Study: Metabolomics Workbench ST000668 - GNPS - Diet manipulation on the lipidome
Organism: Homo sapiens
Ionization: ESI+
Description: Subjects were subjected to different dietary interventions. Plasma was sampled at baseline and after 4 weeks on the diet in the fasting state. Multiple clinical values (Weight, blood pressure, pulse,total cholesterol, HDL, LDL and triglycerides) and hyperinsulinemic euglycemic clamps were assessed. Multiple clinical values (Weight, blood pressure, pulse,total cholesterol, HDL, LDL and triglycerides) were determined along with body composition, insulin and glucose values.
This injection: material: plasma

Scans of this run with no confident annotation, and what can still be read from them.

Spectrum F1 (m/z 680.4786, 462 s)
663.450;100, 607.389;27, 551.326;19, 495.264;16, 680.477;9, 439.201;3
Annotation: Likely Tris(2,4-di-tert-butylphenyl)phosphate, CC(C)(C)c1ccc(OP(=O)(Oc2ccc(C(C)(C)C)cc2C(C)(C)C)Oc2ccc(C(C)(C)C)cc2C(C)(C)C)c(C(C)(C)C)c1 (C42H63O4P, [M+NH4]+). Class: Organic phosphoric acids and derivatives.
Peak assignments: 495.264 = C30H40O4P+ loss of C12H27N | 551.326 = C34H48O4P+ loss of C8H19N | 607.389 = C38H56O4P+ loss of C4H11N | 663.450 = C42H64O4P+ loss of NH3 | 680.477 = C42H67NO4P+ precursor
Ranked candidates for C42H63O4P [M+NH4]+: Tris(2,4-di-tert-butylphenyl)phosphate, CC(C)(C)c1ccc(OP(=O)(Oc2ccc(C(C)(C)C)cc2C(C)(C)C)Oc2ccc(C(C)(C)C)cc2C(C)(C)C)c(C(C)(C)C)c1, p=73% | none of these, p=27%

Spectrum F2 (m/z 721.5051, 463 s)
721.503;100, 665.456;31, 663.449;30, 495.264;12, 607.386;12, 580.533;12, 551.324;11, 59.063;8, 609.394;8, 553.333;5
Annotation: Ion formula probably C44H70N2O4P+. This ion alone may not settle the call.
Peak assignments: 495.264 = C30H40O4P+ | 551.324 = C34H48O4P+ loss of C10H22N2 | 553.333 = C33H48NO4P+• | 607.386 = C38H56O4P+ loss of C6H14N2 | 609.394 = C37H56NO4P+• | 663.449 = C42H64O4P+ loss of C2H6N2 | 721.503 = C44H70N2O4P+ precursor

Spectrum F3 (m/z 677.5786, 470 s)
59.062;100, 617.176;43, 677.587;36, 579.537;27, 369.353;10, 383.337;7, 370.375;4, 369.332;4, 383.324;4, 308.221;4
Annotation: Composition C41H77N2O5+; not identified further. This ion alone may not settle the call. Much of the strong signal is not assigned to this ion.

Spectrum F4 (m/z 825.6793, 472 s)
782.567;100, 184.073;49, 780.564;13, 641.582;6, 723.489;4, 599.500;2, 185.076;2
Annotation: Ion formula probably C48H94N2O6P+.

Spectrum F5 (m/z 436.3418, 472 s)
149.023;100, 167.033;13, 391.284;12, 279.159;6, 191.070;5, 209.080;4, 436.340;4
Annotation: Ion C26H46NO4+, likely [M+NH4]+ of C26H42O4; structure open. Class: Benzene and substituted derivatives. This scan alone may not settle the call.
Peak assignments: 149.023 = C8H5O3+ | 167.033 = C8H7O4+ | 191.070 = C11H11O3+ | 209.080 = C11H13O4+ | 279.159 = C16H23O4+ loss of C10H23N | 391.284 = C24H39O4+ loss of C2H7N | 436.340 = C26H46NO4+ precursor

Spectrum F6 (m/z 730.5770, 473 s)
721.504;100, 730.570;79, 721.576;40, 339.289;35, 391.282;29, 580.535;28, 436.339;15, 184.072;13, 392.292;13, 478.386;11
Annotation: Ion formula probably C41H81NO7P+. This scan alone may not settle the call.
Peak assignments: 184.072 = C5H15NO4P+ | 339.289 = C21H39O3+ | 391.282 = C24H39O4+ | 436.339 = C26H46NO4+ | 478.386 = C29H52NO4+ | 730.570 = C41H81NO7P+ precursor

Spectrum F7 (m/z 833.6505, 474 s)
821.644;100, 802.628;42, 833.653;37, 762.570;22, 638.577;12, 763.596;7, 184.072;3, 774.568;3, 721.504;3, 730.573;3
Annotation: Tentatively the lipid SM 42:3;O2 (C47H91N2O6P, [M+Na]+). This scan alone may not settle the call.
Peak assignments: 762.570 = C43H82NNaO6P+ loss of C4H9N | 802.628 = C46H88N2NaO5P+• | 833.653 = C47H91N2NaO6P+ precursor

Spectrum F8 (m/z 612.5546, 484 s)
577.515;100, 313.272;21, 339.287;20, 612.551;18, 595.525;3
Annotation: Ion C37H74NO5+, likely [M+NH4]+ of C37H70O5; structure open. Class: Glycerolipids.
Peak assignments: 313.272 = C19H37O3+ | 339.287 = C21H39O3+ | 577.515 = C37H69O4+ loss of H2O + NH3 | 612.551 = C37H74NO5+ precursor

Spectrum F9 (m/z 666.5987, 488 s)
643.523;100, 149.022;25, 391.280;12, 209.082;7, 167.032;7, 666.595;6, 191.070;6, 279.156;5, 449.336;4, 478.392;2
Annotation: Ion formula probably C41H80NO5+. This scan alone may not settle the call. Much of the strong signal is not assigned to this ion.

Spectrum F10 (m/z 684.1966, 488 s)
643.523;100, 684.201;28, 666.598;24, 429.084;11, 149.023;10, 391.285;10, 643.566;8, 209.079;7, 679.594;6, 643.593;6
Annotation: Likely siloxane background ion. This scan alone may not settle the call.

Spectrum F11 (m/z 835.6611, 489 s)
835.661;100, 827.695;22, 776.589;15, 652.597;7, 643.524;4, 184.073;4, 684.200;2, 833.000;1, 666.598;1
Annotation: Composition C47H93N2NaO6P+; not identified further. Class: Sphingolipids.
Peak assignments: 776.589 = C44H84NNaO6P+ loss of C3H9N | 835.661 = C47H93N2NaO6P+ precursor

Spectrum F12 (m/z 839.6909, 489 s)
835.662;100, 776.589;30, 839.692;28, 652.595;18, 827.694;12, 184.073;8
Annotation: Ion formula probably C49H96N2O6P+. This scan alone may not settle the call. Much of the strong signal is not assigned to this ion.

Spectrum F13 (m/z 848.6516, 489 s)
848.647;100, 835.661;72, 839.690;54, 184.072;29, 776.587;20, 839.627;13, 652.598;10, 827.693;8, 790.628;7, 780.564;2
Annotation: Ion formula probably C50H91NO7P+. This scan alone may not settle the call.

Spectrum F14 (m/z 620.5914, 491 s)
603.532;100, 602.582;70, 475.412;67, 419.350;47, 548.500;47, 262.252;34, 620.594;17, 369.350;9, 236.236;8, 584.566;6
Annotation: Composition C40H78NO3+; not identified further. Much of the strong signal is not assigned to this ion.

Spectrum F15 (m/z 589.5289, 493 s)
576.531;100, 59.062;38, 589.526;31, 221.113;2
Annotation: Composition C37H69N2O3+; not identified further. This ion alone may not settle the call. Much of the strong signal is not assigned to this ion.

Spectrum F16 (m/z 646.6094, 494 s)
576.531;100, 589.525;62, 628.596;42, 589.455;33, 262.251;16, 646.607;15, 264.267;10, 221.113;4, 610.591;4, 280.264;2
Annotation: Tentatively the lipid Cer 42:3;O2 (C42H79NO3, [M+H]+).

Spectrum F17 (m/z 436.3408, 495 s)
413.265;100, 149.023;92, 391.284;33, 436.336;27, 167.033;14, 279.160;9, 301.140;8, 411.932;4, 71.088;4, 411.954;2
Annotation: Ion C26H46NO4+, likely [M+NH4]+ of C26H42O4; structure open. Class: Benzene and substituted derivatives. This scan alone may not settle the call.
Peak assignments: 149.023 = C8H5O3+ | 167.033 = C8H7O4+ | 279.160 = C16H23O4+ loss of C10H23N | 391.284 = C24H39O4+ loss of C2H7N | 436.336 = C26H46NO4+ precursor

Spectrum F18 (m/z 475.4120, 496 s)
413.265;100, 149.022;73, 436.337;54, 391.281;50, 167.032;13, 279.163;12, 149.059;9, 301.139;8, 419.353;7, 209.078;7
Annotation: Composition C31H55O3+; not identified further. This scan alone may not settle the call. Much of the strong signal is not assigned to this ion.

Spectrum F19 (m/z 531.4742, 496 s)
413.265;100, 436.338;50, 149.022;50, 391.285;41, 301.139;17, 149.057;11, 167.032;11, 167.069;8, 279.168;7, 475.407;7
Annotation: Composition C35H63O3+; not identified further. This scan alone may not settle the call. Much of the strong signal is not assigned to this ion.

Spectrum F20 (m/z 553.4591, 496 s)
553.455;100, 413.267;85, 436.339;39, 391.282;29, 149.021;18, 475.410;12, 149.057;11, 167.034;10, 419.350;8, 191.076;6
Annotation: Ion formula probably C35H62NaO3+. This ion alone may not settle the call. Much of the strong signal is not assigned to this ion.

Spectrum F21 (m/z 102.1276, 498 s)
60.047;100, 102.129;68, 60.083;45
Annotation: Ion formula probably C6H16N+. Much of the strong signal is not assigned to this ion.

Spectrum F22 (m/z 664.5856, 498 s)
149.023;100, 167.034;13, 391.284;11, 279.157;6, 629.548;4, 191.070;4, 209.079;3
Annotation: Ion formula probably C41H78NO5+.
Peak assignments: 149.023 = C8H5O3+ | 167.034 = C8H7O4+ | 191.070 = C11H11O3+ | 279.157 = C16H23O4+ | 629.548 = C41H73O4+ loss of H2O + NH3

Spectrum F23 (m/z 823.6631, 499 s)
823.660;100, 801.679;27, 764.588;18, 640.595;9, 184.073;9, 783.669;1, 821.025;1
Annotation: Ion formula probably C46H93N2NaO6P+.
Peak assignments: 764.588 = C43H84NNaO6P+ loss of C3H9N | 823.660 = C46H93N2NaO6P+ precursor

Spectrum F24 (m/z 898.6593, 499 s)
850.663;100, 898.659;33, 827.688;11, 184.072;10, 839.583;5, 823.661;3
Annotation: Ion formula probably C52H94NNaO7P+. This ion alone may not settle the call.

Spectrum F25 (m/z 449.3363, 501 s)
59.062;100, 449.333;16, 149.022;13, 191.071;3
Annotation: Ion formula probably C31H45O2+. Possibly formed in the source. Much of the strong signal is not assigned to this ion.

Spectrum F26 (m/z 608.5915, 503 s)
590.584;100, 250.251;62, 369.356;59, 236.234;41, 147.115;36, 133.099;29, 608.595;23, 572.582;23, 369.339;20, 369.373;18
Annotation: Ion formula probably C39H78NO3+. This scan alone may not settle the call.

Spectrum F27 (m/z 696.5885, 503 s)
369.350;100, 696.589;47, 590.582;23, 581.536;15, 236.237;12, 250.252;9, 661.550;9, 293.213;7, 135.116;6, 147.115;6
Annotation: Ion C45H78NO4+, likely [M+NH4]+ of C45H74O4; structure open. Class: Steroids and steroid derivatives.
Peak assignments: 135.116 = C10H15+ | 147.115 = C11H15+ | 236.237 = C16H30N+ | 250.252 = C17H32N+ | 369.350 = C27H45+ | 661.550 = C45H73O3+ loss of H2O + NH3 | 696.589 = C45H78NO4+ precursor

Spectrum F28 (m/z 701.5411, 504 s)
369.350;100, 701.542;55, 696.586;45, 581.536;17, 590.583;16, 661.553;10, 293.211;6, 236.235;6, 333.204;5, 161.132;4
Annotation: Tentatively the lipid CE 18:3;O2 (C45H74O4, [M+Na]+). This ion alone may not settle the call.
Peak assignments: 161.132 = C12H17+ | 293.211 = C18H29O3+ | 701.542 = C45H74NaO4+ precursor

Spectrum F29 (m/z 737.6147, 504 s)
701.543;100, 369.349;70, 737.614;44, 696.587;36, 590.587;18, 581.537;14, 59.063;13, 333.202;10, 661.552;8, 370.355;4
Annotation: Ion formula probably C47H81N2O4+. This ion alone may not settle the call.
Peak assignments: 369.349 = C27H45+ | 581.537 = C39H69N2O+ loss of C8H12O3 | 590.587 = C39H76NO2+ loss of C8H5NO2 | 661.552 = C45H73O3+ loss of C2H8N2O | 696.587 = C45H78NO4+ loss of C2H3N | 737.614 = C47H81N2O4+ precursor

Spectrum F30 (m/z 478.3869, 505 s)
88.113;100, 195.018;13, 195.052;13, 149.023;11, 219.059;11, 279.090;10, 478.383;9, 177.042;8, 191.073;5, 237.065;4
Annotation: Composition C29H52NO4+; not identified further. This scan alone may not settle the call.
Peak assignments: 88.113 = C5H14N+ | 149.023 = C8H5O3+ | 478.383 = C29H52NO4+ precursor

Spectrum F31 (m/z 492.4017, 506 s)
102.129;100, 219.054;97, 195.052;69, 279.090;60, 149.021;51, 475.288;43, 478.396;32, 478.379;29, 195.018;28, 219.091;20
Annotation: Composition C30H54NO4+; not identified further. This scan alone may not settle the call. Much of the strong signal is not assigned to this ion.

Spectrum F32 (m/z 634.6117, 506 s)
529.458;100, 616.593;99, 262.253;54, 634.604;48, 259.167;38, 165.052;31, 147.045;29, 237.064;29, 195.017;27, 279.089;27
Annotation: Composition C41H80NO3+; not identified further. This scan alone may not settle the call. Much of the strong signal is not assigned to this ion.

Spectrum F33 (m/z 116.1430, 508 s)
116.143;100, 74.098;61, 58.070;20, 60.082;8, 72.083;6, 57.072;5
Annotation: Ion formula probably C7H18N+. This spectrum alone may not be enough to confirm it.

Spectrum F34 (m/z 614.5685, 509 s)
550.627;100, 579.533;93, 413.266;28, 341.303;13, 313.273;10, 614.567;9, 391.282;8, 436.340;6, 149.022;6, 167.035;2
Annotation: Composition C37H76NO5+; not identified further. Much of the strong signal is not assigned to this ion.
